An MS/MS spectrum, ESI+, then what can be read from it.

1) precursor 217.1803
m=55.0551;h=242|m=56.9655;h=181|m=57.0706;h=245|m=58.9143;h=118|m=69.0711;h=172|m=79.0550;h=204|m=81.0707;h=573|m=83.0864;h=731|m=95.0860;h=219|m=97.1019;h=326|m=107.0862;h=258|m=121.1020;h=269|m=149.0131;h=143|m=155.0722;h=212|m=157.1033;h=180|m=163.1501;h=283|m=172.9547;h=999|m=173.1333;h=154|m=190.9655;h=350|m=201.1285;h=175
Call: Fragment formulas: 121.1020 C9H13+, 97.1019 C7H13+, 83.0864 C6H11+, 81.0707 C6H9+. Likely formula C12H24O3 ([M+H]+, ion C12H25O3+). It comes off at 4.1 min.
Ranked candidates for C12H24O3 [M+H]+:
7% 2-hydroxylauric acid, CCCCCCCCCCC(O)C(=O)O
4% 12-Hydroxy lauric acid, O=C(O)CCCCCCCCCCCO
3% 3-hydroxylauric acid, CCCCCCCCCC(O)CC(=O)O
86% not listed

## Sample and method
Source: Mus musculus
Acquired on: Q-Exactive
Preparation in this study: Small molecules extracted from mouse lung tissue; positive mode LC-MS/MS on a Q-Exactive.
Setting: On counter
Method: positive mode LC-MS/MS, Q-Exactive
Latitude and longitude as deposited: 32.84 N, 117.26 W
Treatment: air control
Genotype: LDLR knockout
Time: 4 weeks
Medium: high-fat diet
Material: lung tissue
Project: Mouse Lung Tissue Extract
Keywords: Mouse, Lung
